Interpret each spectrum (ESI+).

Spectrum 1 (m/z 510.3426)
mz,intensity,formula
104.107,999,C5H14NO+
510.343,669,C28H48NO7+ (precursor)
132.102,199,C6H14NO2+
Assignment: Likely LDGCC 18:4, CCC=CCC=CCC=CCC=CCCCCC(=O)OCC(O)COC(OCC[N+](C)(C)C)C(=O)[O-] or a close isomer (C28H47NO7, [M+H]+). Class: Fatty Acyls. Confidence 0.78. tR 9.4 min.
Possible structures for C28H47NO7 [M+H]+ (probability): LDGCC 18:4, CCC=CCC=CCC=CCC=CCCCCC(=O)OCC(O)COC(OCC[N+](C)(C)C)C(=O)[O-]: 0.78; none of these: 0.22

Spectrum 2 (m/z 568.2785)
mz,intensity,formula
233.190,999,C16H25O+
215.180,997,C16H23+
135.117,539,C10H15+
149.133,412,C11H17+
121.101,294,C9H13+
93.070,283,C7H9+
81.070,236,C6H9+
159.117,225,C12H15+
173.133,196,C13H17+
133.101,191,C10H13+
147.117,188,C11H15+
107.086,187,C8H11+
131.086,178,C10H11+
95.086,175,C7H11+
79.054,169,C6H7+
325.238,168,C19H33O4+
145.101,162,C11H13+
205.195,146,C15H25+
123.117,122,C9H15+
109.101,122,C8H13+
85.065,114,C5H9O+
119.086,97,C9H11+
99.081,88,C6H11O+
91.054,88,C7H7+
307.227,82,C19H31O3+
105.070,77,C8H9+
187.148,69,C14H19+
149.096,68,C10H13O+
117.070,57,C9H9+
163.112,56,C11H15O+
137.133,56,C10H17+
191.001,53,C6H7O5S+
161.133,51,C12H17+
97.065,43,C6H9O+
151.112,43,C10H15O+
137.096,41,C9H13O+
Assignment: Tentatively the lipid SQMG 16:3 (C25H42O11S, [M+NH4]+). Confidence 0.73. tR 9.4 min.

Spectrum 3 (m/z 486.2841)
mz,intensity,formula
486.284,999,C26H41NNaO6+ (precursor)
104.107,215,C5H14NO+
265.102,197,
245.137,114,
111.044,113,C6H7O2+
314.278,75,
119.086,73,C9H11+
93.070,72,C7H9+
109.101,72,C8H13+
95.085,71,C7H11+
109.065,68,C7H9O+
129.055,63,C6H9O3+
101.060,62,C5H9O2+
81.070,62,C6H9+
107.086,58,C8H11+
95.049,56,C6H7O+
105.070,54,C8H9+
169.086,52,C9H13O3+
135.081,50,C9H11O+
159.117,50,C12H15+
149.096,50,C10H13O+
161.097,49,C11H13O+
139.016,48,
157.102,47,C12H13+
83.050,46,C5H7O+
173.096,45,C12H13O+
147.081,45,C10H11O+
171.117,42,C13H15+
143.086,42,C11H11+
145.101,42,C11H13+
451.249,42,
123.081,42,C8H11O+
286.247,41,
163.076,40,C10H11O2+
125.096,40,C8H13O+
187.097,40,C9H15O4+
Assignment: Best ion formula, uncertain: C26H41NNaO6+. Another ion of the same compound would help confirm this. Confidence 0.74. tR 9.4 min.

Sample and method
Source given for the study: Ocean Environmental Samples
Mass spectrometer: Q Exactive
Study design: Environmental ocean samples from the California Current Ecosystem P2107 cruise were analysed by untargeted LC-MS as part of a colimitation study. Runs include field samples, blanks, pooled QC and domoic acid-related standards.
Method: Q Exactive
Title: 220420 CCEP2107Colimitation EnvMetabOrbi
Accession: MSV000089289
